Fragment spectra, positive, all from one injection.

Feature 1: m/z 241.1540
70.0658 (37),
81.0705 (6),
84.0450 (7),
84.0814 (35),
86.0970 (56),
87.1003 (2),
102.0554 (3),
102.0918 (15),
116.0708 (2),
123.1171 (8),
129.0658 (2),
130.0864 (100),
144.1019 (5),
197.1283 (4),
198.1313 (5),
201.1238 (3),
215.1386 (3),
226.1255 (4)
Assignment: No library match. No confident formula. Small ions: 130.0864 C6H12NO2+, 123.1171 C9H15+, 102.0918 C5H12NO+, 86.0970 C5H12N+, 84.0814 C5H10N+, 84.0450 C4H6NO+, 81.0705 C6H9+. Commonly read as 86.0970 (leucine or isoleucine immonium), 84.0814 (lysine or pipecolate immonium), though other structures fit. RT = 7.8 min

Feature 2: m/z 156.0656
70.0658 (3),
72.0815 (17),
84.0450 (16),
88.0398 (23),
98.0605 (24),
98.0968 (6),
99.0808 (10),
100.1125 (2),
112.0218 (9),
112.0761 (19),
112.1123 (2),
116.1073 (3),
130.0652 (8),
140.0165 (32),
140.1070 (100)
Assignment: Ion formula C7H10NO3+; adduct and structure open. Some main peaks are unassigned, so the spectrum may be mixed. RT = 7.8 min

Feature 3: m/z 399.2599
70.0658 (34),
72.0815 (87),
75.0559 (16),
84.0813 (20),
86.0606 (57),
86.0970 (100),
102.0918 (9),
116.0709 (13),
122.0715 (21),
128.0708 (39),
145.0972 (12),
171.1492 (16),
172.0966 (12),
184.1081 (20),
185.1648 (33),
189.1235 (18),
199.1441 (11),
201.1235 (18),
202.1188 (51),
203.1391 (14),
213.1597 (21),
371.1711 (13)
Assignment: Ion C19H35N4O5+, likely [M+H]+ of C19H34N4O5; structure open. RT = 7.8 min.
Possible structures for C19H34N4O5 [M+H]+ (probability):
- CCCC(NC(=O)C(C)N)C(=O)NC(CC(C)C)C(=O)N1CCCC1C(=O)O (in silico): 0.04
- CC(C)CC(N)C(=O)NC(C(=O)NC(C)C(=O)N1CCCC1C(=O)O)C(C)C (in silico): 0.03
- CCC(C)C(N)C(=O)NC(C(=O)NC(C)C(=O)N1CCCC1C(=O)O)C(C)C (in silico): 0.03
- none of these: 0.90
Peak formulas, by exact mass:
- 213.1597: C11H21N2O2+
- 203.1391: C9H19N2O3+
- 202.1188: C8H16N3O3+
- 201.1235: C9H17N2O3+
- 199.1441: C10H19N2O2+
- 189.1235: C8H17N2O3+
- 185.1648: C10H21N2O+
- 184.1081: C8H14N3O2+
- 172.0966: C8H14NO3+
- 171.1492: C9H19N2O+
- 145.0972: C6H13N2O2+
- 128.0708: C6H10NO2+
- 122.0715: C6H8N3+
- 116.0709: C5H10NO2+
- 102.0918: C5H12NO+
- 86.0970: C5H12N+
- 86.0606: C4H8NO+
- 84.0813: C5H10N+
- 75.0559: C2H7N2O+
- 72.0815: C4H10N+
- 70.0658: C4H8N+

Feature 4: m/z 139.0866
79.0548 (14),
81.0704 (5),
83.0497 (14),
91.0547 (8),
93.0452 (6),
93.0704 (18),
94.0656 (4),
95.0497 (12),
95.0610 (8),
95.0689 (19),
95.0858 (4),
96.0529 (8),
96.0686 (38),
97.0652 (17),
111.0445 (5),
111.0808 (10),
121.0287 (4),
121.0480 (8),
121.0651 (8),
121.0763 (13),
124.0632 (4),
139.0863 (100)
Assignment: Ion C7H11N2O+, likely [M+H]+ of C7H10N2O; structure open. RT = 7.8 min.
Peak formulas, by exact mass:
- 139.0863: precursor
- 121.0763: C7H9N2+ loss of H2O
- 97.0652: C6H9O+ loss of CH2N2
- 95.0610: C5H7N2+ loss of C2H4O
- 95.0497: C6H7O+ loss of CH4N2
- 94.0656: C6H8N+ loss of CH3NO
- 93.0452: C5H5N2+ loss of C2H6O
- 83.0497: C5H7O+ loss of C2H4N2
- 81.0704: C6H9+ loss of CH2N2O
- 79.0548: C6H7+ loss of CH4N2O

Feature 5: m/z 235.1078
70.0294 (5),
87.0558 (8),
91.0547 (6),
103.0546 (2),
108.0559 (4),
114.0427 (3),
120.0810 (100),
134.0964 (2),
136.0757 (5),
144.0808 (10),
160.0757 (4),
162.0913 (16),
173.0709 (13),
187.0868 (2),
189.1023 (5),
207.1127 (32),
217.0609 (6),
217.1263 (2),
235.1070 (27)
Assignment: Tentatively CYCLO(-PHE-SER), O=C1NC(Cc2ccccc2)C(=O)NC1CO or a related isomer (C12H14N2O3, [M+H]+). Class: Carboxylic acids and derivatives. RT = 7.8 min.
Possible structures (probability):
- CYCLO(-PHE-SER), O=C1NC(Cc2ccccc2)C(=O)NC1CO as [M+H]+: 0.60
- Ser-phe, NC(CO)C(=O)NC(Cc1ccccc1)C(=O)O as [M+H-H2O]+: 0.06
- none of these: 0.34
Peak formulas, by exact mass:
- 235.1070: precursor
- 207.1127: C11H15N2O2+ loss of CO
- 189.1023: C11H13N2O+ loss of CH2O2
- 173.0709: C10H9N2O+ loss of C2H6O2
- 162.0913: C10H12NO+ loss of C2H3NO2
- 160.0757: C10H10NO+ loss of C2H5NO2
- 144.0808: C10H10N+ loss of C2H5NO3
- 136.0757: C8H10NO+ loss of C4H5NO2
- 120.0810: C8H10N+
- 91.0547: C7H7+
- 87.0558: C3H7N2O+
- 70.0294: C3H4NO+

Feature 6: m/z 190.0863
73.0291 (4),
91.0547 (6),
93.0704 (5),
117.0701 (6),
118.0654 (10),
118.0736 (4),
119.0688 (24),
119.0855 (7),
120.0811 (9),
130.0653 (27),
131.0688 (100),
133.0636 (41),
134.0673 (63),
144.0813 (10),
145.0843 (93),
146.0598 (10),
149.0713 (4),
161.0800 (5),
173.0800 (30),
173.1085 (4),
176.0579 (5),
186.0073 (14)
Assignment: Ion C11H12NO2+, likely [M+H]+ of C11H11NO2; structure open. Some main peaks are unassigned, so the spectrum may be mixed. RT = 7.9 min

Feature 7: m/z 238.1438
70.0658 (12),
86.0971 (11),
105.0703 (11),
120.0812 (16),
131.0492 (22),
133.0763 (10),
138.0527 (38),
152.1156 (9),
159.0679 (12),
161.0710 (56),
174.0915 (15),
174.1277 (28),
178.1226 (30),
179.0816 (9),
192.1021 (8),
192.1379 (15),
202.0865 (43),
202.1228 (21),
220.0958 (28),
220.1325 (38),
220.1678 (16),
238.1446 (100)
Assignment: Best ion formula, uncertain: C13H20NO3+. RT = 7.9 min

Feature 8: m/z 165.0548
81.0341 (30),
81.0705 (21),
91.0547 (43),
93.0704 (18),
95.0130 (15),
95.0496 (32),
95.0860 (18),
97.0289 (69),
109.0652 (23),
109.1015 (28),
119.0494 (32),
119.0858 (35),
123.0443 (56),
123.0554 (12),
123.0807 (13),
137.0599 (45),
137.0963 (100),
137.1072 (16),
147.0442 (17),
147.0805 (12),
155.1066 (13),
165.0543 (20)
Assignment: Ion formula C9H9O3+; adduct and structure open. RT = 7.9 min.
Peak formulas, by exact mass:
- 165.0543: precursor
- 147.0442: C9H7O2+ loss of H2O
- 137.0599: C8H9O2+ loss of CO
- 123.0443: C7H7O2+ loss of C2H2O
- 119.0494: C8H7O+ loss of CH2O2
- 109.0652: C7H9O+ loss of C2O2
- 97.0289: C5H5O2+ loss of C4H4O
- 95.0496: C6H7O+ loss of C3H2O2
- 95.0130: C5H3O2+ loss of C4H6O
- 93.0704: C7H9+ loss of C2O3
- 91.0547: C7H7+ loss of C2H2O3
- 81.0705: C6H9+ loss of C3O3
- 81.0341: C5H5O+ loss of C4H4O2

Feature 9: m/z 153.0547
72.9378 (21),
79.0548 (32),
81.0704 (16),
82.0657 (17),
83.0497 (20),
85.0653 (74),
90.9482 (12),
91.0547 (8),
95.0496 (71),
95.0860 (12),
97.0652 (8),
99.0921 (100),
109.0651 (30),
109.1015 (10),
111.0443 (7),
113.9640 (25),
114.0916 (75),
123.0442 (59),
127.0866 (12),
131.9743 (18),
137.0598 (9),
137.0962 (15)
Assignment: Ion C8H9O3+, likely [M+H]+ of C8H8O3; structure open. Some main peaks are unassigned, so the spectrum may be mixed. RT = 7.9 min

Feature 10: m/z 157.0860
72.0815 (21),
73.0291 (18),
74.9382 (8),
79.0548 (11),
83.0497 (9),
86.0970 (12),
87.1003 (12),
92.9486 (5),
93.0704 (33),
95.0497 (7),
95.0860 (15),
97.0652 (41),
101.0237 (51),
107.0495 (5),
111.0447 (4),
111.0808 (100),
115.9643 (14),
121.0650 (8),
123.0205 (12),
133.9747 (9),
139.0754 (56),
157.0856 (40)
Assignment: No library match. No confident formula. Precursor loses H2O to 139.0754, CH2O2 to 111.0808, C4H8 to 101.0237, C2H4O2 to 97.0652. Small ions: 111.0808 C7H11O+, 101.0237 C4H5O3+, 97.0652 C6H9O+, 95.0860 C7H11+, 95.0497 C6H7O+, 93.0704 C7H9+, 83.0497 C5H7O+. RT = 7.9 min

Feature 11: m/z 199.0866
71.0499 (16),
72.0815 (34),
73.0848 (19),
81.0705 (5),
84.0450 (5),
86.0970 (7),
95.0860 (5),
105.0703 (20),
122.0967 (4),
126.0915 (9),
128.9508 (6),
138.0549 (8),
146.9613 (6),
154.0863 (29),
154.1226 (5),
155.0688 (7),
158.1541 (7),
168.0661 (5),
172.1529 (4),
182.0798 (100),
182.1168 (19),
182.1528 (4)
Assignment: Ion formula C12H11N2O+; adduct and structure open. This scan alone may not settle the call. Some main peaks are unassigned, so the spectrum may be mixed. RT = 7.9 min

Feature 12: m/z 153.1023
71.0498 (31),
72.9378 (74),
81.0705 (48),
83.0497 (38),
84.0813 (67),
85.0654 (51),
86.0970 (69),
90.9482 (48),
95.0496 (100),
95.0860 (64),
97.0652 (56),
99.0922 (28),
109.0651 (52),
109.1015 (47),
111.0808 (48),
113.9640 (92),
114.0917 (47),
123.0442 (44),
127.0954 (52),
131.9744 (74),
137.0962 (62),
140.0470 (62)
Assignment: Best ion formula, uncertain: C8H13N2O+. This scan alone may not settle the call. RT = 7.9 min.
Peak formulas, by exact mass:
- 114.0917: C6H12NO+ loss of C2HN
- 111.0808: C7H11O+ loss of CH2N2
- 109.0651: C7H9O+ loss of CH4N2
- 99.0922: C5H11N2+ loss of C3H2O
- 97.0652: C6H9O+ loss of C2H4N2
- 95.0860: C7H11+ loss of CH2N2O
- 95.0496: C6H7O+ loss of C2H6N2
- 86.0970: C5H12N+ loss of C3HNO
- 85.0654: C5H9O+ loss of C3H4N2
- 84.0813: C5H10N+ loss of C3H3NO
- 83.0497: C5H7O+ loss of C3H6N2
- 81.0705: C6H9+ loss of C2H4N2O
- 71.0498: C4H7O+ loss of C4H6N2

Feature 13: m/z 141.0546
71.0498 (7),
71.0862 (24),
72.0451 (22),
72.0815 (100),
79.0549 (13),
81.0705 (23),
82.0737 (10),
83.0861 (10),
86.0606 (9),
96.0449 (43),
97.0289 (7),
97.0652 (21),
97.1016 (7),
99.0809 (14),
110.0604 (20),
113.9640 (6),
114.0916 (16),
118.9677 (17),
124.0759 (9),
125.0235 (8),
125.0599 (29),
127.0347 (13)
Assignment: Ion C7H9O3+, likely [M+H]+ of C7H8O3; structure open. Some main peaks are unassigned, so the spectrum may be mixed. RT = 8.0 min

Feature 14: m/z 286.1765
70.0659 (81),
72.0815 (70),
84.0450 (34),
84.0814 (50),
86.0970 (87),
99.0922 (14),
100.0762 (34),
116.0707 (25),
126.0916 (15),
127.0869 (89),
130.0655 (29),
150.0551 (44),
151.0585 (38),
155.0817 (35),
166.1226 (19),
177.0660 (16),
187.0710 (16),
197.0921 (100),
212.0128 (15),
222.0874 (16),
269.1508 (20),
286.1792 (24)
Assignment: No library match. Candidate ion formulas, none certain: C13H24N3O4+ 0.80. The first would be C13H23N3O4 as [M+H]+. Under C13H24N3O4+: assigned ions: 269.1508 C13H21N2O4+, 197.0921 C9H13N2O3+, 187.0710 C7H11N2O4+, 166.1226 C10H16NO+, 155.0817 C7H11N2O2+, 150.0551 C8H8NO2+, 130.0655 C9H8N+, 127.0869 C6H11N2O+, 126.0916 C7H12NO+, 116.0707 C5H10NO2+, 100.0762 C5H10NO+, 99.0922 C5H11N2+, 86.0970 C5H12N+, 84.0814 C5H10N+, 84.0450 C4H6NO+, 72.0815 C4H10N+, 70.0659 C4H8N+. Precursor loses NH3 to 269.1508. RT = 8.0 min

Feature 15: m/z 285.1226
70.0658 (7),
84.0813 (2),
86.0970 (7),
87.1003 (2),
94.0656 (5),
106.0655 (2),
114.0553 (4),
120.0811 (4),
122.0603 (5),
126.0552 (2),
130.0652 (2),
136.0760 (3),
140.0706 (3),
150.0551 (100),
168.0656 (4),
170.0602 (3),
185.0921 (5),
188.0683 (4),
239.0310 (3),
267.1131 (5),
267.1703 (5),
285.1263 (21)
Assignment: Best ion formula, uncertain: C16H17N2O3+. This ion alone may not settle the call. RT = 8.0 min.
Peak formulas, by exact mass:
- 285.1263: precursor
- 267.1131: C16H15N2O2+ loss of H2O
- 185.0921: C8H13N2O3+
- 168.0656: C8H10NO3+
- 150.0551: C8H8NO2+
- 122.0603: C7H8NO+
- 94.0656: C6H8N+
- 70.0658: C4H8N+

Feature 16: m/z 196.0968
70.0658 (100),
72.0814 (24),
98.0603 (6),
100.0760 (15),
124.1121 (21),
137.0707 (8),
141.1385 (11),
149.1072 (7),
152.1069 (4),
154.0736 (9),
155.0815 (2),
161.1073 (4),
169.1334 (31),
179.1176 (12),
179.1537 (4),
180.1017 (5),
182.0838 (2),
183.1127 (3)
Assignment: Ion C10H14NO3+, likely [M+H]+ of C10H13NO3; structure open. RT = 8.0 min.
Peak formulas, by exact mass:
- 124.1121: C8H14N+ loss of C2O3
- 100.0760: C5H10NO+ loss of C5H4O2
- 98.0603: C5H8NO+ loss of C5H6O2
- 72.0814: C4H10N+
- 70.0658: C4H8N+

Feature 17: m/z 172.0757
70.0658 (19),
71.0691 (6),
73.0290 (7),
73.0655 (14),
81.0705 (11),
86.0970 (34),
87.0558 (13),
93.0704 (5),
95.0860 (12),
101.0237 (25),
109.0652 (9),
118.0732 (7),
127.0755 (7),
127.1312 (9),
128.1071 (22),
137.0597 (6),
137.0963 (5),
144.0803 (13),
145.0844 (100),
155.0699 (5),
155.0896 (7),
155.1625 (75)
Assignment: Ion formula C11H10NO+; adduct and structure open. This ion alone may not settle the call. Some main peaks are unassigned, so the spectrum may be mixed. RT = 8.0 min

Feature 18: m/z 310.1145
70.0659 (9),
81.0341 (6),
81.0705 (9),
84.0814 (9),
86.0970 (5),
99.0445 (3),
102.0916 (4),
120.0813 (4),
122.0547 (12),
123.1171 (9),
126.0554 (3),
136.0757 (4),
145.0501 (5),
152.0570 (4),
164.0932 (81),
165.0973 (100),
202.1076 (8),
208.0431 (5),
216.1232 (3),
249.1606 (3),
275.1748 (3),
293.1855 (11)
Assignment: Best ion formula, uncertain: C12H16N5O5+. RT = 8.0 min

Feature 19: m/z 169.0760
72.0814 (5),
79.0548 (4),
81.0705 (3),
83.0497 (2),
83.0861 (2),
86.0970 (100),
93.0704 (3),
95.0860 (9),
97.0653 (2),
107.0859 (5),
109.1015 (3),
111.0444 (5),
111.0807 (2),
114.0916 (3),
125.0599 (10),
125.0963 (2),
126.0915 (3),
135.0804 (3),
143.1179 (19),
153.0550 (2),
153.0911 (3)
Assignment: Best ion formula, uncertain: C11H9N2+. Possibly formed in the source. Some main peaks are unassigned, so the spectrum may be mixed. RT = 8.0 min

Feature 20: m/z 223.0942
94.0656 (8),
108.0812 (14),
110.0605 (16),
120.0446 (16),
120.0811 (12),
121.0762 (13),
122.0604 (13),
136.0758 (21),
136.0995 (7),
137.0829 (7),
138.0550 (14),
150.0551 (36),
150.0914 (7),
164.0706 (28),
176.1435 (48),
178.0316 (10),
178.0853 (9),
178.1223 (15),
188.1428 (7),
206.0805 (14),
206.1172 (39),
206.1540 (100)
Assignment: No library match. No confident formula. Small ions: 150.0914 C9H12NO+, 121.0762 C7H9N2+, 120.0811 C8H10N+, 94.0656 C6H8N+. RT = 8.1 min

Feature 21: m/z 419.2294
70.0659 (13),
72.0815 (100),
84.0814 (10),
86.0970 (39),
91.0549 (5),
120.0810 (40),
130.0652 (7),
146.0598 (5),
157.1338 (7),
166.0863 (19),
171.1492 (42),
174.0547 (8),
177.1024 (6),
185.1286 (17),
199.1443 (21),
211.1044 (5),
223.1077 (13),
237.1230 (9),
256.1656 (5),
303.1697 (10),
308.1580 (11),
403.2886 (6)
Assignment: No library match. No confident formula. Small ions: 171.1492 C9H19N2O+, 157.1338 C8H17N2O+, 146.0598 C9H8NO+, 130.0652 C9H8N+, 120.0810 C8H10N+, 91.0549 C7H7+, 86.0970 C5H12N+. Commonly read as 120.0810 (phenylalanine immonium), 86.0970 (leucine or isoleucine immonium), though other structures fit. RT = 8.1 min

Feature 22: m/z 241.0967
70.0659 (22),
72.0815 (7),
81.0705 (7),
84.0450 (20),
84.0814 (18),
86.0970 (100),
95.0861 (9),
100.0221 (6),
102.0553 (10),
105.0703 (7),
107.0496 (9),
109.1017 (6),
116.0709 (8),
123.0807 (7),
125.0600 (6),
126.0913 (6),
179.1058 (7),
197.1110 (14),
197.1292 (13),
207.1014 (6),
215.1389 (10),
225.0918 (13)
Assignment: Ion formula C14H13N2O2+; adduct and structure open. This scan alone may not settle the call. RT = 8.1 min

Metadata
Organism or sample type: Streptomyces scabies
MS platform: Q Exactive
Medium: OBA
Genotype: knockout
Extract: methanol
Dataset: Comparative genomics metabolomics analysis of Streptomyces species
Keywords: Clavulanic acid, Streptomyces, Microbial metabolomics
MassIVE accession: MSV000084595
